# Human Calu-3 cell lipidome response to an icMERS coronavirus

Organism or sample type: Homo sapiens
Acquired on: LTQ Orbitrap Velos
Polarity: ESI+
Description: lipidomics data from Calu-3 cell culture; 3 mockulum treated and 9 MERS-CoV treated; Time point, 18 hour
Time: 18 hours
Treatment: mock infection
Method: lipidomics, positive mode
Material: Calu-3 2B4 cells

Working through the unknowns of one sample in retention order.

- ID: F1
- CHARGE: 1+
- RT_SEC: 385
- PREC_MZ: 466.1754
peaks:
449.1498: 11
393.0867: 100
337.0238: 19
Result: Best ion formula, uncertain: C19H34NO8P2+. Another ion of the same compound would help confirm this. Estimated probability 0.60.
Peaks: 337.0238 C11H15O8P2+ | 393.0867 C15H23O8P2+ loss of C4H11N | 449.1498 C19H31O8P2+ loss of NH3

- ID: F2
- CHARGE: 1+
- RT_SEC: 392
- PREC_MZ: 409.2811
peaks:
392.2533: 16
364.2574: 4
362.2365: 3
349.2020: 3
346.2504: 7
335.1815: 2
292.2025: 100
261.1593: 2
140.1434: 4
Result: Best ion formula, uncertain: C21H37N4O4+. Estimated probability 0.69.
Peaks: 292.2025 C16H26N3O2+ | 346.2504 C20H32N3O2+ loss of CH5NO2 | 392.2533 C21H34N3O4+ loss of NH3
Ranked candidates for C21H36N4O4 [M+H]+: CCCCCCCCCC(=O)NC(Cc1cnc[nH]1)C(=O)NC(C(=O)O)C(C)C (in silico), p=13% | other, p=87%

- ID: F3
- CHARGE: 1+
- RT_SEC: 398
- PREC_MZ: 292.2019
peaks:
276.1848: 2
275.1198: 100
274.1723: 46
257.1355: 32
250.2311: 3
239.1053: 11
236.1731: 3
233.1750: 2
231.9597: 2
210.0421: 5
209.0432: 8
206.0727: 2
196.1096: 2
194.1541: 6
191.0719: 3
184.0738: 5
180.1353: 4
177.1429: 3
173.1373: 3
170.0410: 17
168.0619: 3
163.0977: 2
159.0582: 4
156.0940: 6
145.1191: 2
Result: Best ion formula, uncertain: C16H26N3O2+. This scan alone may not settle the call. Much of the strong signal is not assigned to this ion.

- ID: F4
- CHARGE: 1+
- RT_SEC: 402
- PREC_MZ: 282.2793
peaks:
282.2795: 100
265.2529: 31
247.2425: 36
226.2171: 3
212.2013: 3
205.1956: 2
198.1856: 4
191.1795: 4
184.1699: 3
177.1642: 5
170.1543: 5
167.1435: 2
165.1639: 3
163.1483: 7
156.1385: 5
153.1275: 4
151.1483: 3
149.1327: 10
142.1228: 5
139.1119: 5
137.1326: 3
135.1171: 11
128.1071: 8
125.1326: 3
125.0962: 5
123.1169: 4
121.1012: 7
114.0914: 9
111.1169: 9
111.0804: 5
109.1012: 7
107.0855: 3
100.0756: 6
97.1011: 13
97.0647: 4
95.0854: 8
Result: Tentatively the lipid FA 18:1 amide (C18H35NO, [M+H]+). Estimated probability 0.61.
Peaks: 95.0854 C7H11+ | 97.0647 C6H9O+ | 97.1011 C7H13+ | 100.0756 C5H10NO+ | 107.0855 C8H11+ | 109.1012 C8H13+ | 111.0804 C7H11O+ | 111.1169 C8H15+ | 114.0914 C6H12NO+ | 121.1012 C9H13+ | 123.1169 C9H15+ | 125.0962 C8H13O+ | 125.1326 C9H17+ | 128.1071 C7H14NO+ | 135.1171 C10H15+ | 137.1326 C10H17+ | 139.1119 C9H15O+ | 142.1228 C8H16NO+ | 149.1327 C11H17+ | 151.1483 C11H19+ | 153.1275 C10H17O+ | 156.1385 C9H18NO+ | 165.1639 C12H21+ | 167.1435 C11H19O+ | 170.1543 C10H20NO+ | 184.1699 C11H22NO+ loss of C7H14 | 198.1856 C12H24NO+ loss of C6H12 | 205.1956 C15H25+ loss of C3H11NO | 212.2013 C13H26NO+ loss of C5H10 | 226.2171 C14H28NO+ loss of C4H8 | 247.2425 C18H31+ loss of H2O + NH3 | 265.2529 C18H33O+ loss of NH3 | 282.2795 C18H36NO+ precursor

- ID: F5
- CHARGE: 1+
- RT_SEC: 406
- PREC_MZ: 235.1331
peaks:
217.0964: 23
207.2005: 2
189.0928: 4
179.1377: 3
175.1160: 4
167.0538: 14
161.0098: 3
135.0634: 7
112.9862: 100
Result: Ion formula C14H19O3+; adduct and structure open. This scan alone may not settle the call. Much of the strong signal is not assigned to this ion.

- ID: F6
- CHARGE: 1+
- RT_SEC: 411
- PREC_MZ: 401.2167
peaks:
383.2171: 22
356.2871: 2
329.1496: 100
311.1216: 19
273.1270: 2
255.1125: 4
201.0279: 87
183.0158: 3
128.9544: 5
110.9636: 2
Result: Ion formula C20H33O8+; adduct and structure open. This scan alone may not settle the call. Much of the strong signal is not assigned to this ion.

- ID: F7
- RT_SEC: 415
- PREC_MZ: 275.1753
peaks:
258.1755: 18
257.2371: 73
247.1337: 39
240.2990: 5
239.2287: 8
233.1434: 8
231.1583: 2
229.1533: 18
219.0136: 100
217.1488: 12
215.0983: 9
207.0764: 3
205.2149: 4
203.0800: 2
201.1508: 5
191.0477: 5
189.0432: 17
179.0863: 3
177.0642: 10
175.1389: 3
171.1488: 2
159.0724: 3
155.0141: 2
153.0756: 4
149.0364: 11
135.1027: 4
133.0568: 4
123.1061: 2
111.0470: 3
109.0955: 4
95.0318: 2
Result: Best ion formula, uncertain: C16H23N2O2+. Another ion of the same compound would help confirm this.

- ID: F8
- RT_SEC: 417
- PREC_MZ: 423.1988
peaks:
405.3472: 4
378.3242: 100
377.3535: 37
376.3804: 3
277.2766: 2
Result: Ion formula C20H32NaO8+; adduct and structure open. Another ion of the same compound would help confirm this. Much of the strong signal is not assigned to this ion.

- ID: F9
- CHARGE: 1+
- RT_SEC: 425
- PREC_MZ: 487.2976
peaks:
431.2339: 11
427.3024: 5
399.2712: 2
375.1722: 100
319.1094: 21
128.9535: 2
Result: [M+H]+ of C29H43O4P; best candidate, uncertain: CC(C)(C)c1cc2c(c(C(C)(C)C)c1)OP(=O)(O)Oc1c(cc(C(C)(C)C)cc1C(C)(C)C)C2. Class: Organic phosphoric acids and derivatives. Estimated probability 0.53.
Peaks: 319.1094 C17H20O4P+ | 375.1722 C21H28O4P+ | 431.2339 C25H36O4P+ loss of C4H8
Ranked candidates for C29H43O4P [M+H]+: CC(C)(C)c1cc2c(c(C(C)(C)C)c1)OP(=O)(O)Oc1c(cc(C(C)(C)C)cc1C(C)(C)C)C2, p=53% | CC(C)(C)c1ccc2c(C(C)(C)C)c1Cc1c(C(C)(C)C)ccc(c1C(C)(C)C)OP(=O)(O)O2, p=4% | COP1(=O)Oc2c(cc(C(C)(C)C)cc2C(C)(C)C)-c2cc(C(C)(C)C)cc(C(C)(C)C)c2O1, p=4% | CC(C)(C)c1cc2c(c(C(C)(C)C)c1)Cc1c(cc(C(C)(C)C)cc1C(C)(C)C)OP(=O)(O)O2, p=4% | other, p=35%

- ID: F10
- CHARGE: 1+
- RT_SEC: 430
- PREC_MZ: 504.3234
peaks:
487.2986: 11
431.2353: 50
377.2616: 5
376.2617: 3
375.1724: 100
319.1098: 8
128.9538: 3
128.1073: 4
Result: Best ion formula, uncertain: C29H47NO4P+. Estimated probability 0.59.
Peaks: 319.1098 C17H20O4P+ | 375.1724 C21H28O4P+ | 431.2353 C25H36O4P+ loss of C4H11N | 487.2986 C29H44O4P+ loss of NH3
Ranked candidates for C29H43O4P [M+NH4]+: CC(C)(C)c1cc2c(c(C(C)(C)C)c1)OP(=O)(O)Oc1c(cc(C(C)(C)C)cc1C(C)(C)C)C2, p=47% | other, p=53%

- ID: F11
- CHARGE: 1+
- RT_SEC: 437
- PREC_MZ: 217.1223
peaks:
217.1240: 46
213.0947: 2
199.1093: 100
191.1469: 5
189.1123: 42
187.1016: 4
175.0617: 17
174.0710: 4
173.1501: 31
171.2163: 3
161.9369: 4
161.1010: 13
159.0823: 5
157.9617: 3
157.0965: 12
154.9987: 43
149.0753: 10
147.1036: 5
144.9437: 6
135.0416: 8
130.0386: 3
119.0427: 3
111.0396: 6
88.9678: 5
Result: Best ion formula, uncertain: C14H17O2+. This scan alone may not settle the call. Much of the strong signal is not assigned to this ion.

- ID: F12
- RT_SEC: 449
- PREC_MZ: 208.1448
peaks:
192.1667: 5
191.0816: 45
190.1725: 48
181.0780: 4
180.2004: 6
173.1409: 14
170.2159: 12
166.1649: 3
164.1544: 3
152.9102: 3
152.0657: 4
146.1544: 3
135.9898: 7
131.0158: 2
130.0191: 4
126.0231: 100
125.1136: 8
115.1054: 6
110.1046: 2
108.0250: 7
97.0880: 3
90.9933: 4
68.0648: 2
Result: Best ion formula, uncertain: C11H18N3O+. This scan alone may not settle the call. Much of the strong signal is not assigned to this ion.

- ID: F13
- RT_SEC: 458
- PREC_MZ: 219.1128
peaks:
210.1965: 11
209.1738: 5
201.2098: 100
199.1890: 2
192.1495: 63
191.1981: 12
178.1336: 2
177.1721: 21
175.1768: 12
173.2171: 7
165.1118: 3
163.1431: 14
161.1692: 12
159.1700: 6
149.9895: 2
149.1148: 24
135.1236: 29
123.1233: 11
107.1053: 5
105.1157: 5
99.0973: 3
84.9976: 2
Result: Best ion formula, uncertain: C12H15N2O2+. This scan alone may not settle the call. Much of the strong signal is not assigned to this ion.

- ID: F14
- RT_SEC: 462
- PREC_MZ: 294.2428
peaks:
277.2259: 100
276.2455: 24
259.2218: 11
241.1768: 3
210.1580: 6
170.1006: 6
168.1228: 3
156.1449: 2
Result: Best ion formula, uncertain: C18H32NO2+. Another ion of the same compound would help confirm this. Much of the strong signal is not assigned to this ion.

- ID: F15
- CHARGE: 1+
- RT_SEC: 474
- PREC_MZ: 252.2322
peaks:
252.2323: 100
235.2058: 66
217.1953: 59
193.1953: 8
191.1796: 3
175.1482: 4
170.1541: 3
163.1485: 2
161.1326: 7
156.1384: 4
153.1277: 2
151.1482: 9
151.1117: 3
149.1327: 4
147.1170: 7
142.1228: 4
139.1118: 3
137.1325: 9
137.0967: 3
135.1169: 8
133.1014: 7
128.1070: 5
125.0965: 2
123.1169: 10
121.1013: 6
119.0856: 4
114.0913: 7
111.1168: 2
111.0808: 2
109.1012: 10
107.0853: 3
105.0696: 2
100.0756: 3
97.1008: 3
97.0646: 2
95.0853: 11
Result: C16H30NO+; most likely C16H29NO as [M+H]+. No structure assigned. Class: Fatty Acyls. Estimated probability 0.85.
Peaks: 95.0853 C7H11+ | 97.1008 C7H13+ | 100.0756 C5H10NO+ | 109.1012 C8H13+ | 114.0913 C6H12NO+ | 119.0856 C9H11+ | 121.1013 C9H13+ | 123.1169 C9H15+ | 128.1070 C7H14NO+ | 133.1014 C10H13+ | 135.1169 C10H15+ | 137.0967 C9H13O+ | 137.1325 C10H17+ | 142.1228 C8H16NO+ | 149.1327 C11H17+ | 151.1117 C10H15O+ | 151.1482 C11H19+ | 156.1384 C9H18NO+ loss of C7H12 | 170.1541 C10H20NO+ loss of C6H10 | 175.1482 C13H19+ loss of C3H11NO | 191.1796 C14H23+ loss of C2H7NO | 193.1953 C14H25+ loss of C2H5NO | 217.1953 C16H25+ loss of H2O + NH3 | 235.2058 C16H27O+ loss of NH3 | 252.2323 C16H30NO+ precursor

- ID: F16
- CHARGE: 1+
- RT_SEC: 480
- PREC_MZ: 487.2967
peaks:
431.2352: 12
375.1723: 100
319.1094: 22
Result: [M+H]+ of C29H43O4P; best candidate, uncertain: CC(C)(C)c1cc2c(c(C(C)(C)C)c1)OP(=O)(O)Oc1c(cc(C(C)(C)C)cc1C(C)(C)C)C2. Estimated probability 0.54.
Peaks: 319.1094 C17H20O4P+ | 375.1723 C21H28O4P+ | 431.2352 C25H36O4P+ loss of C4H8
Ranked candidates for C29H43O4P [M+H]+: CC(C)(C)c1cc2c(c(C(C)(C)C)c1)OP(=O)(O)Oc1c(cc(C(C)(C)C)cc1C(C)(C)C)C2, p=54% | CC(C)(C)c1ccc2c(C(C)(C)C)c1Cc1c(C(C)(C)C)ccc(c1C(C)(C)C)OP(=O)(O)O2, p=4% | COP1(=O)Oc2c(cc(C(C)(C)C)cc2C(C)(C)C)-c2cc(C(C)(C)C)cc(C(C)(C)C)c2O1, p=4% | CC(C)(C)c1cc2c(c(C(C)(C)C)c1)Cc1c(cc(C(C)(C)C)cc1C(C)(C)C)OP(=O)(O)O2, p=4% | other, p=34%
